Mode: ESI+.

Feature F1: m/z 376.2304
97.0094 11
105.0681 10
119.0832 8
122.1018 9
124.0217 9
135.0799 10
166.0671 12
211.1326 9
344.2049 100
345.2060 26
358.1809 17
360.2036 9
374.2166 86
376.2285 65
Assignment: Tentative formulas, best first: C16H35NNaO7+ (score 0.76, explains 64%). If right, neutral C16H35NO7, [M+Na]+. Under C16H35NNaO7+: peaks explained: 344.2049 C15H31NNaO6+, 135.0799 C9H11O+. Mass differences fit CH4O to 344.2049. tR 3.0 min.

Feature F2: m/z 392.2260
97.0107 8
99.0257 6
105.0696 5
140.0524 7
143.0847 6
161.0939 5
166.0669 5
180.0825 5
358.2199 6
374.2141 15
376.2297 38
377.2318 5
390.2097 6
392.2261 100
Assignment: Ion formula probably C22H34NO3S+. tR 3.0 min.

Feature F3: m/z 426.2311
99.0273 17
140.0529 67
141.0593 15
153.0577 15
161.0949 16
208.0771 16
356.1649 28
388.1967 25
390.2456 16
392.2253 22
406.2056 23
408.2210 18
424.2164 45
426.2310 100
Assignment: Ion formula probably C22H36NO5S+. A better scan would help confirm this. (p = 0.71). tR 3.0 min.
Annotated peaks: 426.2310 = C22H36NO5S+ precursor; 408.2210 = C22H34NO4S+; 356.1649 = C18H28O5S+•; 161.0949 = C11H13O+; 153.0577 = C5H13O3S+; 140.0529 = C7H10NS+; 99.0273 = C5H7S+

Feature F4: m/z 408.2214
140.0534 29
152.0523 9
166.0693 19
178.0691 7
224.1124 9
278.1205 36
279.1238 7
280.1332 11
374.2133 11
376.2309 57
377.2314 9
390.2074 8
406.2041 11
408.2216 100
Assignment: Tentative formulas, best first: C22H34NO4S+ (score 0.64, explains 75%). If right, neutral C22H33NO4S, [M+H]+. Under C22H34NO4S+: main product ions: 390.2074 C22H32NO3S+, 278.1205 C15H20NO2S+, 178.0691 C10H12NS+, 166.0693 C9H12NS+, 152.0523 C8H10NS+, 140.0534 C7H10NS+. tR 3.1 min.

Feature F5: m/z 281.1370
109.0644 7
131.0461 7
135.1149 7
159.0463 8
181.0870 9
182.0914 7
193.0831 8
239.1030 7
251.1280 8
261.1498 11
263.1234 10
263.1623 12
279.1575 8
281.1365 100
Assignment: Ion formula probably C13H22NaO5+. A better scan would help confirm this. tR 3.1 min.

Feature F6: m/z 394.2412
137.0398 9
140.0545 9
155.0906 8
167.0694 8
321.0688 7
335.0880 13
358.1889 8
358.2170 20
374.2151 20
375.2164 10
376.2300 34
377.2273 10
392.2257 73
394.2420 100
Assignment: Ion formula probably C22H36NO3S+. A better scan would help confirm this. tR 3.1 min.

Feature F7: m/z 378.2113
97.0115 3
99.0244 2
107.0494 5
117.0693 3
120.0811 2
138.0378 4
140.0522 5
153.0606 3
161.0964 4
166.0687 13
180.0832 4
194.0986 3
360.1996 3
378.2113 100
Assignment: Tentative formulas, best first: C21H32NO3S+ (score 0.24, explains 85%). Mass differences fit H2O to 360.1996. By mass alone: 120.0811 C8H10N+, 117.0693 C9H9+. tR 3.1 min.

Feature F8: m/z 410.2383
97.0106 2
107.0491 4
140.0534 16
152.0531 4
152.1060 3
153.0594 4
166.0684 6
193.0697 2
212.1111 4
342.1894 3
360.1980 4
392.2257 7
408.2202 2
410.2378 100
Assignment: Tentative formulas, best first: C22H36NO4S+ (score 0.21, explains 83%). Mass differences fit H2O to 392.2257. tR 3.1 min.

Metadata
Sample origin: Cyanobacteria
Mass spectrometer: maXis
Study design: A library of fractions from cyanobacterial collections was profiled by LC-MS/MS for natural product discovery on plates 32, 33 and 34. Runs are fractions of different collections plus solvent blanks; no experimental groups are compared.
Project: Cyanobacteria Plate 32 33 34
